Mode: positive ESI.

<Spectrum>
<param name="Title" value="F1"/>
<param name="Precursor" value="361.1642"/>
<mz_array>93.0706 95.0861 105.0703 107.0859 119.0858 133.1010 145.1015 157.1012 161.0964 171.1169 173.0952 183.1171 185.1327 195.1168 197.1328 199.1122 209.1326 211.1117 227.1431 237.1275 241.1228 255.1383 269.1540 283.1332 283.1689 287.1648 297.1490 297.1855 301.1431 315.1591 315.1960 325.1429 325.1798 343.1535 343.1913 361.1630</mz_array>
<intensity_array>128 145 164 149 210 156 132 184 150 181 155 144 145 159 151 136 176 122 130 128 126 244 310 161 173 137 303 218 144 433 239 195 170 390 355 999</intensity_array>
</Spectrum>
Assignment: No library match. No confident formula. Precursor loses CH2O2 to 315.1591, C2H4O2 to 301.1431, CH2O2 + H2O to 297.1490, C6H8O6 to 185.1327. Low-mass fragments fit 171.1169 C13H15+, 145.1015 C11H13+, 119.0858 C9H11+, 107.0859 C8H11+, 105.0703 C8H9+, 95.0861 C7H11+, 93.0706 C7H9+. It comes off at 7.8 min.

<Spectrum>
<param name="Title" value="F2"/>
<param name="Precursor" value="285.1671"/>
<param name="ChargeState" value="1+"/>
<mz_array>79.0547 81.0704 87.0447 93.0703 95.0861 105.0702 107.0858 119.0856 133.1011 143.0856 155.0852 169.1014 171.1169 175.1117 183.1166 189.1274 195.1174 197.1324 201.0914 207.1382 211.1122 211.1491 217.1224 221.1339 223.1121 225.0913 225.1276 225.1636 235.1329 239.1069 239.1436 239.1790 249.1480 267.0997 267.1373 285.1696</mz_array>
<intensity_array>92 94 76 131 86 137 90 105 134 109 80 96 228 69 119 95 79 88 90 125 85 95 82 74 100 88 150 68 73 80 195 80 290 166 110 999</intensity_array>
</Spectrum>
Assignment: The ion is C13H26NaO5+. This ion alone may not settle the call. It comes off at 8.1 min.

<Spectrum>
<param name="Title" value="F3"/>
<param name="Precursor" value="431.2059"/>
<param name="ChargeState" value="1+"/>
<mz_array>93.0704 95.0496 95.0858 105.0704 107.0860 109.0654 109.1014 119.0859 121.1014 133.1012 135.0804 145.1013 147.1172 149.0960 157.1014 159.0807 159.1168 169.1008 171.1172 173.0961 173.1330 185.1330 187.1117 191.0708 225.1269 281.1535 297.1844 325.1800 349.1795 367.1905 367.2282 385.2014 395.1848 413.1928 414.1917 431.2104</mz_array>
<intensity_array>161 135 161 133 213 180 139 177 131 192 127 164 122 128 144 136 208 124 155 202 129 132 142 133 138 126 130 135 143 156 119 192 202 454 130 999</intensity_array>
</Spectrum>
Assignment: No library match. No confident formula. Precursor loses CH2O2 to 385.2014, CH2O2 + H2O to 367.1905. Low-mass fragments fit 173.1330 C13H17+, 173.0961 C12H13O+, 171.1172 C13H15+, 159.1168 C12H15+, 147.1172 C11H15+, 145.1013 C11H13+, 135.0804 C9H11O+, 133.1012 C10H13+, 121.1014 C9H13+, 119.0859 C9H11+, 109.1014 C8H13+, 109.0654 C7H9O+, 107.0860 C8H11+, 105.0704 C8H9+, 95.0858 C7H11+, 95.0496 C6H7O+, 93.0704 C7H9+. It comes off at 8.1 min.

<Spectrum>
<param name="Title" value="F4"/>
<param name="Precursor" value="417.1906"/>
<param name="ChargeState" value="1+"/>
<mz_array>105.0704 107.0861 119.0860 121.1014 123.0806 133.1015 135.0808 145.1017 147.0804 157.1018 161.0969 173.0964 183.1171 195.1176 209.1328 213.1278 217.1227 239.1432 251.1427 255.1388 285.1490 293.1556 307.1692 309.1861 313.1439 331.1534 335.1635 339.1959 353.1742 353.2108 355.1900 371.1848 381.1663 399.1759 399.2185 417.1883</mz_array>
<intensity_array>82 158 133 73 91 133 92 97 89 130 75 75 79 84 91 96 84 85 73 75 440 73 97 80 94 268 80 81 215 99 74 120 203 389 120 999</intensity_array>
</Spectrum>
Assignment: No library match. No confident formula. Precursor loses C5H8O4 to 285.1490, C6H10O5 to 255.1388. Low-mass fragments fit 147.0804 C10H11O+, 145.1017 C11H13+, 135.0808 C9H11O+, 133.1015 C10H13+, 123.0806 C8H11O+, 121.1014 C9H13+, 119.0860 C9H11+, 107.0861 C8H11+, 105.0704 C8H9+. It comes off at 8.0 min.

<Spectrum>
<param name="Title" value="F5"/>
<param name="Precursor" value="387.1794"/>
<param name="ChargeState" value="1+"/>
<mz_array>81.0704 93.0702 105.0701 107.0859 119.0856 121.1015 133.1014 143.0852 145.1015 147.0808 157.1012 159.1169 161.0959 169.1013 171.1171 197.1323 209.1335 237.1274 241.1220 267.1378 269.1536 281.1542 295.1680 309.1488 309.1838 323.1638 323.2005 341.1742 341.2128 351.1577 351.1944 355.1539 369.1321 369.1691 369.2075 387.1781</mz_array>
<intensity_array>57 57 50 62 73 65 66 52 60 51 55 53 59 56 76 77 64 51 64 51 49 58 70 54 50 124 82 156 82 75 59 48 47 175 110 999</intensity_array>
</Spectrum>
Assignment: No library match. No confident formula. Precursor loses H2O to 369.1691, CH2O2 to 341.1742, CH2O2 + H2O to 323.1638, C6H10O4 to 241.1220. Low-mass fragments fit 171.1171 C13H15+, 169.1013 C13H13+, 159.1169 C12H15+, 145.1015 C11H13+, 133.1014 C10H13+, 121.1015 C9H13+, 119.0856 C9H11+, 107.0859 C8H11+, 105.0701 C8H9+, 93.0702 C7H9+, 81.0704 C6H9+. It comes off at 7.9 min.

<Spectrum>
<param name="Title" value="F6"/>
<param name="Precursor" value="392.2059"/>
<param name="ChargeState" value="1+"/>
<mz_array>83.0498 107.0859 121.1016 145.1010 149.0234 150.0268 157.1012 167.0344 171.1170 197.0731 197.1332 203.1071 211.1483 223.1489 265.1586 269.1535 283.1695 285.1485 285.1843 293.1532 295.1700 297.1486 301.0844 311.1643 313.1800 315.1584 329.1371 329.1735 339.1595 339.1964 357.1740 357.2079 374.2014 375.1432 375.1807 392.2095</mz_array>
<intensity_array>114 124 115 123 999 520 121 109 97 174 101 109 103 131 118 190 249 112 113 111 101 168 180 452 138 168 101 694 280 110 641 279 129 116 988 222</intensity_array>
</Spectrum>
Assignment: Likely formula C21H26O6 ([M+NH4]+, ion C21H30NO6+). It comes off at 8.0 min.
Peaks: 392.2095: C21H30NO6+ (precursor); 375.1807: C21H27O6+; 339.1595: C21H23O4+; 313.1800: C20H25O3+; 311.1643: C20H23O3+; 297.1486: C19H21O3+; 295.1700: C20H23O2+; 285.1485: C18H21O3+; 283.1695: C19H23O2+; 269.1535: C18H21O2+; 265.1586: C19H21O+; 223.1489: C17H19+; 211.1483: C16H19+; 203.1071: C13H15O2+; 197.1332: C15H17+; 171.1170: C13H15+; 167.0344: C8H7O4+; 149.0234: C8H5O3+; 145.1010: C11H13+; 121.1016: C9H13+; 107.0859: C8H11+; 83.0498: C5H7O+

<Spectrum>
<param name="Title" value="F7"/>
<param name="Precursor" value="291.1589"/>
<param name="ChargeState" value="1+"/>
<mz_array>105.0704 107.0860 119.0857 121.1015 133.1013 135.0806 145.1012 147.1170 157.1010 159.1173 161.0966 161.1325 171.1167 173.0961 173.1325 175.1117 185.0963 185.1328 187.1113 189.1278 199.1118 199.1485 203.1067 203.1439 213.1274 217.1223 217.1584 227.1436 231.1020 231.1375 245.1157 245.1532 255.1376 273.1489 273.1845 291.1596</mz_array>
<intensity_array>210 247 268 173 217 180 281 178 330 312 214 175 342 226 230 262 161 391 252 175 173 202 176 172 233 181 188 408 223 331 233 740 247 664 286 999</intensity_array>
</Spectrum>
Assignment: The ion is C17H23O4+. It comes off at 8.0 min.
Peaks: 291.1596: C17H23O4+ (precursor); 273.1489: C17H21O3+; 255.1376: C17H19O2+; 231.1020: C14H15O3+; 227.1436: C16H19O+; 217.1584: C15H21O+; 217.1223: C14H17O2+; 213.1274: C15H17O+; 203.1439: C14H19O+; 203.1067: C13H15O2+; 199.1485: C15H19+; 199.1118: C14H15O+; 189.1278: C13H17O+; 187.1113: C13H15O+; 185.1328: C14H17+; 185.0963: C13H13O+; 175.1117: C12H15O+; 173.1325: C13H17+; 173.0961: C12H13O+; 171.1167: C13H15+; 161.1325: C12H17+; 161.0966: C11H13O+; 159.1173: C12H15+; 147.1170: C11H15+; 145.1012: C11H13+; 135.0806: C9H11O+; 133.1013: C10H13+; 121.1015: C9H13+; 119.0857: C9H11+; 107.0860: C8H11+; 105.0704: C8H9+

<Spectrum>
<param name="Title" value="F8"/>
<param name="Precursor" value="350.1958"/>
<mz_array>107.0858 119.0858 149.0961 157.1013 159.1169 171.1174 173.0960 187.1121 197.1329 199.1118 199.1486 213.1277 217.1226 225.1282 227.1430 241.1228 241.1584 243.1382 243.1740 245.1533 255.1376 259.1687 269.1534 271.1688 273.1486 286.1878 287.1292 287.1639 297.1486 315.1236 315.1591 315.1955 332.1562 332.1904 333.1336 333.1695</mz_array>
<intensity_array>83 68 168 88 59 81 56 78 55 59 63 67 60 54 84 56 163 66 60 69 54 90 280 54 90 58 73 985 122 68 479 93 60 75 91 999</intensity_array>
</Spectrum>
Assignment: Likely formula C19H24O5 ([M+NH4]+, ion C19H28NO5+). It comes off at 7.8 min.

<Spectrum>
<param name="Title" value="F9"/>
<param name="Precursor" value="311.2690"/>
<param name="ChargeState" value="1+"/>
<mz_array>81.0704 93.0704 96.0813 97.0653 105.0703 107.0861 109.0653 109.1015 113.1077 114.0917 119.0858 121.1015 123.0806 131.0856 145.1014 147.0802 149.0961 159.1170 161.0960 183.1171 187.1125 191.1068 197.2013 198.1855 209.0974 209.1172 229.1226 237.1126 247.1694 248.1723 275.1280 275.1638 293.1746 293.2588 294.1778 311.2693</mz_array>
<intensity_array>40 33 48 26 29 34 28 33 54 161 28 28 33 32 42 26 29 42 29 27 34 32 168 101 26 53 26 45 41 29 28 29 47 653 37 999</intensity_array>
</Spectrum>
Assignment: Tentative composition C18H35N2O2+. It comes off at 7.8 min.
Peaks: 311.2693: C18H35N2O2+ (precursor); 293.2588: C18H33N2O+; 198.1855: C12H24NO+; 197.2013: C12H25N2+; 161.0960: C11H13O+; 159.1170: C12H15+; 149.0961: C10H13O+; 147.0802: C10H11O+; 145.1014: C11H13+; 131.0856: C10H11+; 123.0806: C8H11O+; 121.1015: C9H13+; 119.0858: C9H11+; 114.0917: C6H12NO+; 113.1077: C6H13N2+; 109.1015: C8H13+; 109.0653: C7H9O+; 107.0861: C8H11+; 105.0703: C8H9+; 97.0653: C6H9O+; 96.0813: C6H10N+; 93.0704: C7H9+; 81.0704: C6H9+

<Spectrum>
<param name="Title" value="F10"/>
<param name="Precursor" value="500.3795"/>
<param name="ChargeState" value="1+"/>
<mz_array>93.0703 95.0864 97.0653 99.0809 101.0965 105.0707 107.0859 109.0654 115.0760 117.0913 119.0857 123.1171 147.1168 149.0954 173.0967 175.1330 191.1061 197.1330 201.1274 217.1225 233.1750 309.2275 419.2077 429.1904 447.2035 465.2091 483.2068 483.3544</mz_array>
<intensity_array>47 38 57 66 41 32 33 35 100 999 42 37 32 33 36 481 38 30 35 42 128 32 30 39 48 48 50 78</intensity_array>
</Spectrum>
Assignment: [M+NH4]+ of C24H50O9, probably PPG (8), CC(O)COC(C)COC(C)COC(C)COC(C)COC(C)COC(C)COC(C)CO. Class: Organooxygen compounds. It comes off at 7.7 min.
Peaks: 483.3544: C24H51O9+; 233.1750: C12H25O4+; 217.1225: C14H17O2+; 175.1330: C9H19O3+; 119.0857: C9H11+; 117.0913: C6H13O2+; 115.0760: C6H11O2+; 101.0965: C6H13O+; 99.0809: C6H11O+; 97.0653: C6H9O+; 93.0703: C7H9+
Ranked candidates for C24H50O9 [M+NH4]+: PPG (8), CC(O)COC(C)COC(C)COC(C)COC(C)COC(C)COC(C)COC(C)CO: 0.73; OCCCOCCCOCCCOCCCOCCCOCCCOCCCOCCCO: 0.05; CC(O)COC(C)COC(C)COC(C)COCC(C)OCC(C)OCC(C)OCC(C)O: 0.04; none of these: 0.18

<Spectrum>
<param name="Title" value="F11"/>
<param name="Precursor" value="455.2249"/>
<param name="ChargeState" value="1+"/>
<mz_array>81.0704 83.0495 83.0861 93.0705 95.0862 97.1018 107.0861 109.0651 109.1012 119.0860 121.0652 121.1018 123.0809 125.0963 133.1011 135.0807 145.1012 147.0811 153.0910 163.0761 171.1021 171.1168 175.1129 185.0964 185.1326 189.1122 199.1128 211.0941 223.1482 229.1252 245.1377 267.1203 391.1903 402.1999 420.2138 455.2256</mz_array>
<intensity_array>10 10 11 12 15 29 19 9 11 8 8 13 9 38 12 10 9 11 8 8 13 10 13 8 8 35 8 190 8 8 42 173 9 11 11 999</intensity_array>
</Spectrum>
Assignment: Tentative composition C21H36NaO9+. It comes off at 7.8 min.
Peaks: 455.2256: C21H36NaO9+ (precursor); 267.1203: C12H20NaO5+; 223.1482: C17H19+; 211.0941: C9H16NaO4+; 199.1128: C14H15O+; 189.1122: C9H17O4+; 185.1326: C14H17+; 185.0964: C13H13O+; 175.1129: C12H15O+; 171.1168: C13H15+; 171.1021: C9H15O3+; 163.0761: C10H11O2+; 153.0910: C9H13O2+; 147.0811: C10H11O+; 145.1012: C11H13+; 135.0807: C9H11O+; 133.1011: C10H13+; 125.0963: C8H13O+; 123.0809: C8H11O+; 121.1018: C9H13+; 121.0652: C8H9O+; 119.0860: C9H11+; 109.1012: C8H13+; 109.0651: C7H9O+; 107.0861: C8H11+; 97.1018: C7H13+; 95.0862: C7H11+; 93.0705: C7H9+; 83.0861: C6H11+; 83.0495: C5H7O+; 81.0704: C6H9+

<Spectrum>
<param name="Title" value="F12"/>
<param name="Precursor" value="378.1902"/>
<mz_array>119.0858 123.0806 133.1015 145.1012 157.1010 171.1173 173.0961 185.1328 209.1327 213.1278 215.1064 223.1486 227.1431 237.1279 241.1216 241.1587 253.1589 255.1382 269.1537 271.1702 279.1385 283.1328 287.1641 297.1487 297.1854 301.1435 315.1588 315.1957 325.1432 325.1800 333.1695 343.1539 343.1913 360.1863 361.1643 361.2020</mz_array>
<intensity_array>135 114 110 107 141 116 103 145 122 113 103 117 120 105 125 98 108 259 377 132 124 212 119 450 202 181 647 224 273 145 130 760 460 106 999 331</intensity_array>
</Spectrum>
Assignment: Likely formula C20H24O6 ([M+NH4]+, ion C20H28NO6+). It comes off at 7.8 min.
Peaks: 343.1539: C20H23O5+; 301.1435: C18H21O4+; 297.1487: C19H21O3+; 287.1641: C18H23O3+; 283.1328: C18H19O3+; 279.1385: C19H19O2+; 271.1702: C18H23O2+; 269.1537: C18H21O2+; 255.1382: C17H19O2+; 253.1589: C18H21O+; 241.1587: C17H21O+; 237.1279: C17H17O+; 227.1431: C16H19O+; 223.1486: C17H19+; 215.1064: C14H15O2+; 213.1278: C15H17O+; 209.1327: C16H17+; 185.1328: C14H17+; 173.0961: C12H13O+; 171.1173: C13H15+; 145.1012: C11H13+; 133.1015: C10H13+; 123.0806: C8H11O+; 119.0858: C9H11+

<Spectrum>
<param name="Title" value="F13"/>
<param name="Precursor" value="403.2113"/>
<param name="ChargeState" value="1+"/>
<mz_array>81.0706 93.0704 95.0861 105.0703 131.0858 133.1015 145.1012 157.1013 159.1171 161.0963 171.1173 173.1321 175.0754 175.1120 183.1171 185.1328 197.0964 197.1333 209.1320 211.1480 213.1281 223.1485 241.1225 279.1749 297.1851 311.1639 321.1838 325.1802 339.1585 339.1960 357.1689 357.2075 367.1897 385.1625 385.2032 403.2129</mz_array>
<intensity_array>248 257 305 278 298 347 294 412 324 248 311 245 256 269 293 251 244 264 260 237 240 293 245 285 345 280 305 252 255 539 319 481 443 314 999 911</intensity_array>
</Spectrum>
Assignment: The ion is C23H31O6+. It comes off at 7.9 min.
Peaks: 403.2129: C23H31O6+ (precursor); 357.2075: C22H29O4+; 339.1960: C22H27O3+; 325.1802: C21H25O3+; 297.1851: C20H25O2+; 279.1749: C20H23O+; 241.1225: C16H17O2+; 223.1485: C17H19+; 213.1281: C15H17O+; 211.1480: C16H19+; 197.1333: C15H17+; 197.0964: C14H13O+; 185.1328: C14H17+; 183.1171: C14H15+; 175.1120: C12H15O+; 175.0754: C11H11O2+; 173.1321: C13H17+; 171.1173: C13H15+; 161.0963: C11H13O+; 159.1171: C12H15+; 145.1012: C11H13+; 133.1015: C10H13+; 131.0858: C10H11+; 105.0703: C8H9+; 95.0861: C7H11+; 93.0704: C7H9+; 81.0706: C6H9+

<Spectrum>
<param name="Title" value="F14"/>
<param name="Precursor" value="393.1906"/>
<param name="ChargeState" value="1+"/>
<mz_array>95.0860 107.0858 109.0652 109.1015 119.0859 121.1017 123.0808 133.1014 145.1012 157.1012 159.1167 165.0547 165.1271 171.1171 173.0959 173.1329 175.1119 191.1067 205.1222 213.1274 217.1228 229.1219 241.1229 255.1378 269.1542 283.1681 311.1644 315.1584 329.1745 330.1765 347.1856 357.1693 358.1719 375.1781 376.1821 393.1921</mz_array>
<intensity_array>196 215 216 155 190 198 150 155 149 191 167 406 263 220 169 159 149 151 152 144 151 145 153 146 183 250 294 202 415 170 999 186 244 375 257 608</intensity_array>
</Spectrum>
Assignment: Likely formula C21H28O7 ([M+H]+, ion C21H29O7+). It comes off at 7.9 min.
Peaks: 393.1921: C21H29O7+ (precursor); 347.1856: C20H27O5+; 311.1644: C20H23O3+; 269.1542: C18H21O2+; 255.1378: C17H19O2+; 241.1229: C16H17O2+; 229.1219: C15H17O2+; 217.1228: C14H17O2+; 213.1274: C15H17O+; 205.1222: C13H17O2+; 191.1067: C12H15O2+; 175.1119: C12H15O+; 173.1329: C13H17+; 173.0959: C12H13O+; 171.1171: C13H15+; 165.1271: C11H17O+; 165.0547: C9H9O3+; 159.1167: C12H15+; 145.1012: C11H13+; 133.1014: C10H13+; 123.0808: C8H11O+; 121.1017: C9H13+; 119.0859: C9H11+; 109.1015: C8H13+; 109.0652: C7H9O+; 107.0858: C8H11+; 95.0860: C7H11+

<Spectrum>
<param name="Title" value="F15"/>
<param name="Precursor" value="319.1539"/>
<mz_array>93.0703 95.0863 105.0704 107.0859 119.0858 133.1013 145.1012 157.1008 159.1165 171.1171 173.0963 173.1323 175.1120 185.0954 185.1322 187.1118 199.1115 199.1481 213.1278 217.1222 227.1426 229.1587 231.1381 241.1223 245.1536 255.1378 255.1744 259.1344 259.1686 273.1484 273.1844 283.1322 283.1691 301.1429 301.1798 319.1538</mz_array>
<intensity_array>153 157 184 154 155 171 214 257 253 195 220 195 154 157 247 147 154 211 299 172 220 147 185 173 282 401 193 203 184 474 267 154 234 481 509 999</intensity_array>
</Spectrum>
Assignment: The ion is C18H23O5+. It comes off at 8.0 min.
Peaks: 319.1538: C18H23O5+ (precursor); 273.1484: C17H21O3+; 259.1344: C16H19O3+; 255.1378: C17H19O2+; 245.1536: C16H21O2+; 241.1223: C16H17O2+; 231.1381: C15H19O2+; 229.1587: C16H21O+; 217.1222: C14H17O2+; 213.1278: C15H17O+; 199.1481: C15H19+; 199.1115: C14H15O+; 187.1118: C13H15O+; 185.1322: C14H17+; 175.1120: C12H15O+; 173.1323: C13H17+; 173.0963: C12H13O+; 171.1171: C13H15+; 159.1165: C12H15+; 145.1012: C11H13+; 133.1013: C10H13+; 119.0858: C9H11+; 107.0859: C8H11+; 105.0704: C8H9+; 95.0863: C7H11+; 93.0703: C7H9+

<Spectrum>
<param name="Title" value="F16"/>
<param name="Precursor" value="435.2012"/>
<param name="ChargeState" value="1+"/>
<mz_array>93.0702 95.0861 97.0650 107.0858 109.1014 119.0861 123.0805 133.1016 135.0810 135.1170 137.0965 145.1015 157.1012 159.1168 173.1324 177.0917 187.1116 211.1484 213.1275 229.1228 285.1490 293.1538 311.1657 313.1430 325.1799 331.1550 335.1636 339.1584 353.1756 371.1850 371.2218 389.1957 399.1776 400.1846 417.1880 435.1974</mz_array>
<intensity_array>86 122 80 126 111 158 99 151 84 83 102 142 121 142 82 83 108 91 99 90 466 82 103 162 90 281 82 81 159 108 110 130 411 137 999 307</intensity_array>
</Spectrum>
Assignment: Likely formula C23H30O8 ([M+H]+, ion C23H31O8+). It comes off at 8.0 min.
Peaks: 435.1974: C23H31O8+ (precursor); 353.1756: C22H25O4+; 331.1550: C19H23O5+; 325.1799: C21H25O3+; 311.1657: C20H23O3+; 293.1538: C20H21O2+; 285.1490: C18H21O3+; 229.1228: C15H17O2+; 213.1275: C15H17O+; 211.1484: C16H19+; 187.1116: C13H15O+; 177.0917: C11H13O2+; 173.1324: C13H17+; 159.1168: C12H15+; 145.1015: C11H13+; 137.0965: C9H13O+; 135.1170: C10H15+; 135.0810: C9H11O+; 133.1016: C10H13+; 123.0805: C8H11O+; 119.0861: C9H11+; 109.1014: C8H13+; 107.0858: C8H11+; 97.0650: C6H9O+; 95.0861: C7H11+; 93.0702: C7H9+

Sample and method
Source given for the study: environmental samples
Acquired on: Q Exactive
Preparation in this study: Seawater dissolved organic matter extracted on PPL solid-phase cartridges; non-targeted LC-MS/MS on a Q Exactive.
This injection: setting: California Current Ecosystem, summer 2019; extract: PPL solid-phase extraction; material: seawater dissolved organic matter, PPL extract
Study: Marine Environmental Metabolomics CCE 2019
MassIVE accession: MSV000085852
